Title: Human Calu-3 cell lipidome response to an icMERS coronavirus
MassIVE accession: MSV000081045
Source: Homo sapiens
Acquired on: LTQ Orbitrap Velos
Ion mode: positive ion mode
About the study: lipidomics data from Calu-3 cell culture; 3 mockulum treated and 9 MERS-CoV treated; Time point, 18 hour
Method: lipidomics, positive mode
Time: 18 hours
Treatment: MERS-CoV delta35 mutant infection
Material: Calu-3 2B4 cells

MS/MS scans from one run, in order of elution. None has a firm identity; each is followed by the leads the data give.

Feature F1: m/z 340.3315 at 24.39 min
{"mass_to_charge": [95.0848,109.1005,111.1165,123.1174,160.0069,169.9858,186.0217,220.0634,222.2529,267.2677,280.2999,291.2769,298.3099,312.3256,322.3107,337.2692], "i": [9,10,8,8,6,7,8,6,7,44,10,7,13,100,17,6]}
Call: Candidate ion formulas, none certain: C20H42N3O+ 0.73. Top candidate: [M+H]+ of C20H41N3O. If C20H42N3O+: peaks explained: 298.3099 C19H40NO+, 280.2999 C19H38N+, 267.2677 C18H35O+, 123.1174 C9H15+, 111.1165 C8H15+, 109.1005 C8H13+, 95.0848 C7H11+.

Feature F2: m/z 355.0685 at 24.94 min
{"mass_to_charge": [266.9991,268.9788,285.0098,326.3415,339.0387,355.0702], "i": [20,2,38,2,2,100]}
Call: Reads as siloxane background ion.

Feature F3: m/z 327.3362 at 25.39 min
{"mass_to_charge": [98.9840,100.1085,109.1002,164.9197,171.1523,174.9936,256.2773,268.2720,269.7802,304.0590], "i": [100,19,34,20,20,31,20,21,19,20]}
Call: Composition C20H43N2O+; not identified further. A better scan would help confirm this.

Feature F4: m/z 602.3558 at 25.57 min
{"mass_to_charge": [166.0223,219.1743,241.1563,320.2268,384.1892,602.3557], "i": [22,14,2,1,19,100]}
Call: Likely Cn1c(=O)n(Cc2cc(C(C)(C)C)c(O)c(C(C)(C)C)c2)c(=O)n(Cc2cc(C(C)(C)C)c(O)c(C(C)(C)C)c2)c1=O (C34H49N3O5, [M+Na]+). Class: Benzene and substituted derivatives.
Structure candidates for C34H49N3O5 [M+Na]+, most likely first: Cn1c(=O)n(Cc2cc(C(C)(C)C)c(O)c(C(C)(C)C)c2)c(=O)n(Cc2cc(C(C)(C)C)c(O)c(C(C)(C)C)c2)c1=O, p=0.77 | something else, p=0.23
Annotated peaks: 602.3557 C34H49N3NaO5+ precursor | 384.1892 C19H27N3NaO4+ | 241.1563 C15H22NaO+ | 219.1743 C15H23O+ (*Cc1cc(C(C)(C)C)c(O)c(C(C)(C)C)c1) | 166.0223 C4H5N3NaO3+

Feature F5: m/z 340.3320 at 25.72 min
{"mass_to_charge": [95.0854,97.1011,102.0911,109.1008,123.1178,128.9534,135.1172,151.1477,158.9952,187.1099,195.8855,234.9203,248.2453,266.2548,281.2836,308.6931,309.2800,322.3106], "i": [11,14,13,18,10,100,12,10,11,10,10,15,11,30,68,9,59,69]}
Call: Low-mass fragments fit 151.1477 C11H19+, 135.1172 C10H15+, 109.1008 C8H13+, 102.0911 C5H12NO+, 97.1011 C7H13+, 95.0854 C7H11+.

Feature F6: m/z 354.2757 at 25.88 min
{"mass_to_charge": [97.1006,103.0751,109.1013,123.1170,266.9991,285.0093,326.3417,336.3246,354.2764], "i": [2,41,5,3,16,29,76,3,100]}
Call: Composition C22H37NNaO+; not identified further. Another ion of the same compound would help confirm this. Some main peaks are unassigned, so the spectrum may be mixed.

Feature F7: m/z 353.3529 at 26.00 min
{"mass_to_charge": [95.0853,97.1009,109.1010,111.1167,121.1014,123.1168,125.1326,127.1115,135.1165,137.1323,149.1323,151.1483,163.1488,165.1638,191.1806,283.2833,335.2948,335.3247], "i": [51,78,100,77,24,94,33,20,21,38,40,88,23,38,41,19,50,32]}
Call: Ion formula probably C22H45N2O+. A better scan would help confirm this.
Annotated peaks: 165.1638 C12H21+ | 163.1488 C12H19+ | 151.1483 C11H19+ | 149.1323 C11H17+ | 137.1323 C10H17+ | 135.1165 C10H15+ | 127.1115 C8H15O+ | 125.1326 C9H17+ | 123.1168 C9H15+ | 121.1014 C9H13+ | 111.1167 C8H15+ | 109.1010 C8H13+ | 97.1009 C7H13+ | 95.0853 C7H11+

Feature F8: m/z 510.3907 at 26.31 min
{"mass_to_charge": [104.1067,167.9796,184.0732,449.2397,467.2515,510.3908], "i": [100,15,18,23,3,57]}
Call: A weak lead: LPC O-18:0, C26H56NO6P, [M+H]+.
Annotated peaks: 510.3908 C26H57NO6P+ precursor | 184.0732 C5H15NO4P+ | 104.1067 C5H14NO+

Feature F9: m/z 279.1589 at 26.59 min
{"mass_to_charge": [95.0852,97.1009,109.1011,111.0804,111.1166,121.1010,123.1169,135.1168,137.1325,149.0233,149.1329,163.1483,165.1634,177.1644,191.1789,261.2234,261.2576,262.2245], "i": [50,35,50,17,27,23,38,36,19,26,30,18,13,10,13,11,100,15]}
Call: Likely formula C16H22O4 ([M+H]+, ion C16H23O4+).
Structure candidates for C16H22O4 [M+H]+, most likely first: Dibutyl phthalate, CCCCOC(=O)c1ccccc1C(=O)OCCCC, p=0.11 | Diisobutyl phthalate, CC(C)COC(=O)c1ccccc1C(=O)OCC(C)C, p=0.03 | something else, p=0.86
Annotated peaks: 191.1789 C14H23+ loss of C2O4 | 177.1644 C13H21+ | 165.1634 C12H21+ | 163.1483 C12H19+ | 149.1329 C11H17+ | 149.0233 C8H5O3+ | 137.1325 C10H17+ | 135.1168 C10H15+ | 123.1169 C9H15+ | 121.1010 C9H13+ | 111.1166 C8H15+ | 111.0804 C7H11O+ | 109.1011 C8H13+ | 97.1009 C7H13+ | 95.0852 C7H11+

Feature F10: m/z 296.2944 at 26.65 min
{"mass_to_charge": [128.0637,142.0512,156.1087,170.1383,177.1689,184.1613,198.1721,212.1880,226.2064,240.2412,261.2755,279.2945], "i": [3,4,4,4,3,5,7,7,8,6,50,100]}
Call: Composition C19H38NO+; not identified further. A better scan would help confirm this.

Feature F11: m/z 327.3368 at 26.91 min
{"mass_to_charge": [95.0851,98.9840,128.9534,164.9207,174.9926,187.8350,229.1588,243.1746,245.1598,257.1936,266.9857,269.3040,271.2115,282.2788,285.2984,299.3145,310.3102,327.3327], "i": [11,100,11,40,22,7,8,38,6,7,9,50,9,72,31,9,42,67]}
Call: Losses from the precursor: NH3 to 310.3102, C2H7N to 282.2788. Low-mass fragments fit 95.0851 C7H11+.

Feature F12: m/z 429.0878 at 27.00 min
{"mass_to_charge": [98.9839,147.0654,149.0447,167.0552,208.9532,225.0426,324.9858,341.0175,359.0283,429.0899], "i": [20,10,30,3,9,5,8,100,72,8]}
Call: Reads as siloxane background ion.

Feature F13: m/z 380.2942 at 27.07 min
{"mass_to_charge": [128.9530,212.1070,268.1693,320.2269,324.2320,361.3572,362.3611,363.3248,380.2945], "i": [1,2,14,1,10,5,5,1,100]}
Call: Ion formula probably C26H38NO+. A better scan would help confirm this.
Structure candidates for C26H37NO [M+H]+, most likely first: homopseudopteroxazole, CCCCCc1nc2c(C)c3c4c(c2o1)C(C)CCC4C(C)CC3C=C(C)C, p=0.18 | something else, p=0.82
Annotated peaks: 380.2945 C26H38NO+ precursor | 324.2320 C22H30NO+ loss of C4H8 | 268.1693 C18H22NO+ | 212.1070 C14H14NO+

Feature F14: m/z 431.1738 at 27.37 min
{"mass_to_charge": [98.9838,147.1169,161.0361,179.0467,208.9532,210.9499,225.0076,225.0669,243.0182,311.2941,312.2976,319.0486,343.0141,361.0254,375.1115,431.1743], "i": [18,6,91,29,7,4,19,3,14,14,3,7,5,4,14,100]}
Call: Ion formula probably C20H33O6P2+.
Structure candidates for C20H32O6P2 [M+H]+, most likely first: COP1OCC2(CO1)COP(Oc1ccc(C(C)(C)C)cc1C(C)(C)C)OC2 (in silico), p=0.18 | something else, p=0.82
Annotated peaks: 431.1743 C20H33O6P2+ precursor | 375.1115 C16H25O6P2+ loss of C4H8 | 319.0486 C12H17O6P2+ | 243.0182 C6H13O6P2+ | 225.0076 C6H11O5P2+ | 161.0361 C6H10O3P+ | 147.1169 C11H15+

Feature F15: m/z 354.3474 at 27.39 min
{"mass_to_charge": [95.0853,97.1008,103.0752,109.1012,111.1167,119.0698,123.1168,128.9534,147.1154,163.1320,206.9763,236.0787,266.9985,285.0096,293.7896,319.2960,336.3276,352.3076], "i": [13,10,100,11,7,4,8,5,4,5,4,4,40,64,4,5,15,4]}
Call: Low-mass fragments fit 123.1168 C9H15+, 111.1167 C8H15+, 109.1012 C8H13+, 103.0752 C5H11O2+, 97.1008 C7H13+, 95.0853 C7H11+.

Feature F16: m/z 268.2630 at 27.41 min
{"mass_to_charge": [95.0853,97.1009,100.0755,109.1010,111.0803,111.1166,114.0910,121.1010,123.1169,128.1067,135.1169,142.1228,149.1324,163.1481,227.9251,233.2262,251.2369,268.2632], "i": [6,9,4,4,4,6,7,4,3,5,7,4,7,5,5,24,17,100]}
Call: Probably FA 17:1 amide, C17H33NO, as [M+H]+.
Annotated peaks: 268.2632 C17H34NO+ precursor | 251.2369 C17H31O+ loss of NH3 | 233.2262 C17H29+ loss of H2O + NH3 | 142.1228 C8H16NO+ | 135.1169 C10H15+ | 128.1067 C7H14NO+ | 123.1169 C9H15+ | 121.1010 C9H13+ | 114.0910 C6H12NO+ | 111.1166 C8H15+ | 111.0803 C7H11O+ | 109.1010 C8H13+ | 100.0755 C5H10NO+ | 97.1009 C7H13+ | 95.0853 C7H11+

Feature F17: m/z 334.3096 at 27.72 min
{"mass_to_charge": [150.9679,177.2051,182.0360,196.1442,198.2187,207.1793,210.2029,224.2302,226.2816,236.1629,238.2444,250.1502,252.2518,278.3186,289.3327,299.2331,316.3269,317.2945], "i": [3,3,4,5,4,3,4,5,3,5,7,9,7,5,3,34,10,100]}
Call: Ion formula probably C22H40NO+. A better scan would help confirm this. Some main peaks are unassigned, so the spectrum may be mixed.

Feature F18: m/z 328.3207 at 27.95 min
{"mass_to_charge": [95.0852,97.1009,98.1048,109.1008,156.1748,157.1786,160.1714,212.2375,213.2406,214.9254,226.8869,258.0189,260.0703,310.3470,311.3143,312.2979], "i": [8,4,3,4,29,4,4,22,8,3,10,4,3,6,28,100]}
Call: Ion formula probably C20H42NO2+.

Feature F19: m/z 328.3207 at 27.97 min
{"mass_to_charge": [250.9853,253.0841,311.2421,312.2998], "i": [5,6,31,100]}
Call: Composition C20H42NO2+; not identified further.

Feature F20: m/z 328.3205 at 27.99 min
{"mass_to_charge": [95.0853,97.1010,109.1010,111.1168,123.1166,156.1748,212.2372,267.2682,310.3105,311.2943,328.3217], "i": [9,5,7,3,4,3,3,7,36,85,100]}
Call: Likely NAE 18:0, CCCCCCCCCCCCCCCCCC(=O)NCCO or a close isomer (C20H41NO2, [M+H]+). Class: Organonitrogen compounds.
Structure candidates for C20H41NO2 [M+H]+, most likely first: NAE 18:0, CCCCCCCCCCCCCCCCCC(=O)NCCO, p=0.70 | something else, p=0.30
Annotated peaks: 328.3217 C20H42NO2+ precursor | 311.2943 C20H39O2+ loss of NH3 | 310.3105 C20H40NO+ loss of H2O | 267.2682 C18H35O+ loss of C2H7NO | 123.1166 C9H15+ | 111.1168 C8H15+ | 109.1010 C8H13+ | 97.1010 C7H13+ | 95.0853 C7H11+

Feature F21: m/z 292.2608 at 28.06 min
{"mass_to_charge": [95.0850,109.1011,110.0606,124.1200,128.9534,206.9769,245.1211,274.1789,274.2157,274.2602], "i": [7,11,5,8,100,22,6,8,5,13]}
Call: Unknown.

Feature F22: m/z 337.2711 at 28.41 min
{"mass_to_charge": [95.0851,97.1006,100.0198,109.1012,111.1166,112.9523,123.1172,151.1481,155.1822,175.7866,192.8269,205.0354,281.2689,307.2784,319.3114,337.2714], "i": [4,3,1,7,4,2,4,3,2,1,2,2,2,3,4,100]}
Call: Low-mass fragments fit 123.1172 C9H15+, 111.1166 C8H15+, 109.1012 C8H13+, 97.1006 C7H13+, 95.0851 C7H11+.

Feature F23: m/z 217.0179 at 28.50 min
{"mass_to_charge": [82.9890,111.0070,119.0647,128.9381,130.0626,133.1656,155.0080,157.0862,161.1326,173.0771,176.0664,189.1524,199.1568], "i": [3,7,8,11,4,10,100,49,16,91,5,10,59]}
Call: Not annotated.

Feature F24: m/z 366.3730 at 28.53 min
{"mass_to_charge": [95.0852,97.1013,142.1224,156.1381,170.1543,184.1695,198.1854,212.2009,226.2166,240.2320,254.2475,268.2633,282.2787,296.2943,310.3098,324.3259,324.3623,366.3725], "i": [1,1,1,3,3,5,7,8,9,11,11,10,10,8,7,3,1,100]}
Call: [M+H]+ of C24H47NO; a weak lead is N-pentylnonadec-9-enamide, CCCCCCCCCC=CCCCCCCCC(=O)NCCCCC or something close to it. Class: Fatty Acyls.
Annotated peaks: 366.3725 C24H48NO+ precursor | 324.3623 C22H46N+ loss of C2H2O | 324.3259 C21H42NO+ loss of C3H6 | 310.3098 C20H40NO+ loss of C4H8 | 296.2943 C19H38NO+ loss of C5H10 | 282.2787 C18H36NO+ loss of C6H12 | 268.2633 C17H34NO+ loss of C7H14 | 254.2475 C16H32NO+ | 240.2320 C15H30NO+ | 226.2166 C14H28NO+ | 212.2009 C13H26NO+ | 198.1854 C12H24NO+ | 184.1695 C11H22NO+ | 170.1543 C10H20NO+ | 156.1381 C9H18NO+ | 142.1224 C8H16NO+ | 97.1013 C7H13+ | 95.0852 C7H11+

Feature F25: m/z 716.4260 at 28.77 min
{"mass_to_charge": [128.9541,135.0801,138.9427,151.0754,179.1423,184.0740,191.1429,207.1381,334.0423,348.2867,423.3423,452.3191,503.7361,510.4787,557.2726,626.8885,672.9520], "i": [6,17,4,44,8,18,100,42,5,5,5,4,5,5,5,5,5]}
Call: Ion formula probably C42H58N3O7+.
Structure candidates for C42H57N3O7 [M+H]+, most likely first: Cc1cc(C(C)(C)C)c(O)c(C)c1Cn1c(=O)n(Cc2c(C)cc(C(C)(C)C)c(O)c2C)c(=O)n(Cc2c(C)c(O)c(C(C)(C)C)c(O)c2C)c1=O (in silico), p=0.16 | something else, p=0.84
Annotated peaks: 423.3423 C21H47N2O6+ | 207.1381 C13H19O2+ | 191.1429 C13H19O+ | 179.1423 C12H19O+ | 151.0754 C9H11O2+ | 135.0801 C9H11O+
